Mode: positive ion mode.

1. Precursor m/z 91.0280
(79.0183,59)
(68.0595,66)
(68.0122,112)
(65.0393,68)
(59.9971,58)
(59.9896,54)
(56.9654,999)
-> No confident formula. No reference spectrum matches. RT = 4.7 min

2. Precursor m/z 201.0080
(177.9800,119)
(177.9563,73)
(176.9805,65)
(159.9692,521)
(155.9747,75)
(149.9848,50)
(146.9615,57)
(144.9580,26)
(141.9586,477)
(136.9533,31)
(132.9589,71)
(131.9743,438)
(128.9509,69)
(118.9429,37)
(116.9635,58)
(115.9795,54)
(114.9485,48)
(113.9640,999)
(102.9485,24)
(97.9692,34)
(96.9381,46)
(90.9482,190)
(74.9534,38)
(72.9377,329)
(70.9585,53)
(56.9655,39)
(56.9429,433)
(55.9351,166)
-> Likely inorganic or metal-containing ion. RT = 4.8 min

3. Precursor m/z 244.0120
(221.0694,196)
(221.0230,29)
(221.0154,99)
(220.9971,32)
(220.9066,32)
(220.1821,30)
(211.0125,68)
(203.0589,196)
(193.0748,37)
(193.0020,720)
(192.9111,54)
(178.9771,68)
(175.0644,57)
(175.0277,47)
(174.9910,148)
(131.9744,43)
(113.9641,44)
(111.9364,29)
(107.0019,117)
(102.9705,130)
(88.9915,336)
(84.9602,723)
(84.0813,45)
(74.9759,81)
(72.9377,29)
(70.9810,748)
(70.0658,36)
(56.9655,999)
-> Probably not a sample metabolite as such: calcium adduct ion, CaC7H10NO6+. RT = 4.8 min

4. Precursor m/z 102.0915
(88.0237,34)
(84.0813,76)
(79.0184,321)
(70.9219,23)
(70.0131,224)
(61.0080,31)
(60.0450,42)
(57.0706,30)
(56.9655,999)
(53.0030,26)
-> Ion formula probably C5H12NO+. A better scan would help confirm this. Some main peaks are unassigned, so the spectrum may be mixed. RT = 4.8 min

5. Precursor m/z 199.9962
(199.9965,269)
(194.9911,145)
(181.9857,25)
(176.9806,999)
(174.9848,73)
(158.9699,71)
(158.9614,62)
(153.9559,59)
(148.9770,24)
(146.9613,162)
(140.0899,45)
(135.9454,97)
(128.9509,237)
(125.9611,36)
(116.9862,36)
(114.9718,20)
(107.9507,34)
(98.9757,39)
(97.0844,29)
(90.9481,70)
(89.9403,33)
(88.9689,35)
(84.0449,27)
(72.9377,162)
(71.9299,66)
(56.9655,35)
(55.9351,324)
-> Likely inorganic or metal-containing ion. RT = 4.7 min

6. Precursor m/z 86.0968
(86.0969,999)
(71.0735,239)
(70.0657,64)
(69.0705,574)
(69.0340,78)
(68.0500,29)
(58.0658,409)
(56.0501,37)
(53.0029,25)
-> Neutral losses: NH3 to 69.0705, C2H4 to 58.0658. By mass alone: 70.0657 C4H8N+, 69.0705 C5H9+, 58.0658 C3H8N+, 56.0501 C3H6N+. No confident formula. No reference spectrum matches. RT = 4.8 min

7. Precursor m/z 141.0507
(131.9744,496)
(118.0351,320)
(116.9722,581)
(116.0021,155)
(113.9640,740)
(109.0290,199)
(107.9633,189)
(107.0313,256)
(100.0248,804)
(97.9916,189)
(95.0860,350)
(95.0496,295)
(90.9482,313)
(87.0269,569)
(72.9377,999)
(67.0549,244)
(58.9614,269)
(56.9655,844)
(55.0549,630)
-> By mass alone: 67.0549 C5H7+, 55.0549 C4H7+. No confident formula. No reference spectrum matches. RT = 4.8 min

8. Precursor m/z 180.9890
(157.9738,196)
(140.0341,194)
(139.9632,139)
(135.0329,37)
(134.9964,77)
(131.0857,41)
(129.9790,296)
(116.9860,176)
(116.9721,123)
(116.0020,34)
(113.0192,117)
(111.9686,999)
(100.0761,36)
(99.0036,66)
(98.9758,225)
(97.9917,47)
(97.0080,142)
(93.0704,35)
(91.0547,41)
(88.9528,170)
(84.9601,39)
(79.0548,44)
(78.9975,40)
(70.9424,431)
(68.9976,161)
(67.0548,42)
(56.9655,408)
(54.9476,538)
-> Likely inorganic or metal-containing ion. A better scan would help confirm this. RT = 4.8 min

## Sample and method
Organism: Arabidopsis thaliana
Mass spectrometer: Q Exactive
Run details: setting: far-red enriched light; time: 3 h after wounding; material: leaves; method: C18 reverse phase, positive ESI, Q Exactive; extract: methanol-water (1:1); genotype: sulfotransferase 2a mutant; treatment: wounding
Dataset: Athaliana WT mutant 0-6h positive mode
